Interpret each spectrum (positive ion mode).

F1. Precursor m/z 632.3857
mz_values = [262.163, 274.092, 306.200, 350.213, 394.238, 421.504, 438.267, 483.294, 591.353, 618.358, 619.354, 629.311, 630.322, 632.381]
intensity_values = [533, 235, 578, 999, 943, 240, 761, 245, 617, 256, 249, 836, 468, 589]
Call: Ion formula probably C28H58NO14+. This ion alone may not settle the call. Observed at 3.0 min.
Peak formulas, by exact mass: 262.163 C12H24NO5+; 274.092 C11H16NO7+; 350.213 C16H32NO7+; 394.238 C18H36NO8+; 438.267 C20H40NO9+; 483.294 C26H43O8+; 591.353 C26H55O14+; 632.381 precursor

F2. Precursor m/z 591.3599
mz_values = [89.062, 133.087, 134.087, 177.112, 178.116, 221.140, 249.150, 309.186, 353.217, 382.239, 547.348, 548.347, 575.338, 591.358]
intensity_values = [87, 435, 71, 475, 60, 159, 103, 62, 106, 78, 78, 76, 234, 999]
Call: Likely HO-PEG13-OH, OCCOCCOCCOCCOCCOCCOCCOCCOCCOCCOCCOCCOCCO (C26H54O14, [M+H]+). Observed at 3.0 min.
Possible structures for C26H54O14 [M+H]+ (probability): HO-PEG13-OH, OCCOCCOCCOCCOCCOCCOCCOCCOCCOCCOCCOCCOCCO 0.83; not listed 0.17
Peak formulas, by exact mass: 133.087 C6H13O3+ (piece *CCOCCOCCO); 177.112 C8H17O4+ (piece *CCOCCOCCOCCO); 221.140 C10H21O5+ (piece *CCOCCOCCOCCOCCO); 249.150 C15H21O3+; 309.186 C21H25O2+; 353.217 C16H33O8+ (piece *CCOCCOCCOCCOCCOCCOCCOCCO); 591.358 precursor

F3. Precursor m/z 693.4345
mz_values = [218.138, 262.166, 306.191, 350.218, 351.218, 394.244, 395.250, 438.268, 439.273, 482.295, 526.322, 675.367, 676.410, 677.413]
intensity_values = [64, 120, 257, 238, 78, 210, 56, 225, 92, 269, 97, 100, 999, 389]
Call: Ion formula probably C30H65N2O15+. This ion alone may not settle the call. Observed at 3.0 min.
Peak formulas, by exact mass: 218.138 C10H20NO4+; 262.166 C12H24NO5+; 306.191 C14H28NO6+; 350.218 C16H32NO7+; 351.218 C20H31O5+; 676.410 C30H62NO15+

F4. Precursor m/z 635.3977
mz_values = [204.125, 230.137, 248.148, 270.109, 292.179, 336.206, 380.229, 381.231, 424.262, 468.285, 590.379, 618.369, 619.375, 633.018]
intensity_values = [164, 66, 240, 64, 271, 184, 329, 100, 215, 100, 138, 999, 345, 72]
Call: Losses from the precursor: NH3 to 618.369, CH3NO to 590.379. Formula candidates: C33H55N4O8+, score 0.24. Observed at 2.9 min.

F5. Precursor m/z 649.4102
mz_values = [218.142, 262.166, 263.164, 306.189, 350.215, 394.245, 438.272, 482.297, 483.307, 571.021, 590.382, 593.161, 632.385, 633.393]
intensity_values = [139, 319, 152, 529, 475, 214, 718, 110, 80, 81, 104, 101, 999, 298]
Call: Ion formula probably C28H61N2O14+. Observed at 2.9 min.
Possible structures for C28H57NO14 [M+NH4]+ (probability): CC(=O)NCCOCCOCCOCCOCCOCCOCCOCCOCCOCCOCCOCCOCCO (in silico) 0.09; CC(=O)N(CCOCCOCCOCCOCCOCCO)CCOCCOCCOCCOCCOCCOCCO (in silico) 0.04; not listed 0.87
Peak formulas, by exact mass: 262.166 C12H24NO5+; 263.164 C16H23O3+; 306.189 C14H28NO6+; 632.385 C28H58NO14+

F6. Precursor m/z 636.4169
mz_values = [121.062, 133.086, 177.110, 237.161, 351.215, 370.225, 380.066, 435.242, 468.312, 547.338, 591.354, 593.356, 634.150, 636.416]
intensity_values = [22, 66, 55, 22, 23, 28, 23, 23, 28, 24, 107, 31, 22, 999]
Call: Ion formula probably C28H62NO14+. This spectrum alone may not be enough to confirm it. Observed at 3.0 min.

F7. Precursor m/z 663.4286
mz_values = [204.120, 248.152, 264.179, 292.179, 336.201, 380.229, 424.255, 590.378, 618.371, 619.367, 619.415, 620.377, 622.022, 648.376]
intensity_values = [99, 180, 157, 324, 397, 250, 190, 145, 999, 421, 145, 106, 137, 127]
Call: Losses from the precursor: C2H7N to 618.371. Observed at 2.9 min.

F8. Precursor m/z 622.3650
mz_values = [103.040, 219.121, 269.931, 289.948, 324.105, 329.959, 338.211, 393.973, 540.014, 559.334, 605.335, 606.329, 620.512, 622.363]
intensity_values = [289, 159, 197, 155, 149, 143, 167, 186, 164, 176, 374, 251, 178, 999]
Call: Losses from the precursor: NH3 to 605.335. Observed at 3.0 min.

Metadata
Organism: Homo sapiens
MS platform: maXis
Study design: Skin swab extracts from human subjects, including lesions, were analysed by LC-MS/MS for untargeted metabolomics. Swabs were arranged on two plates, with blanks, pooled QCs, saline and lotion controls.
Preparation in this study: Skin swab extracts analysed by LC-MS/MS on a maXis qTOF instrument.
Material: skin swab extract
Data set: skin swabs
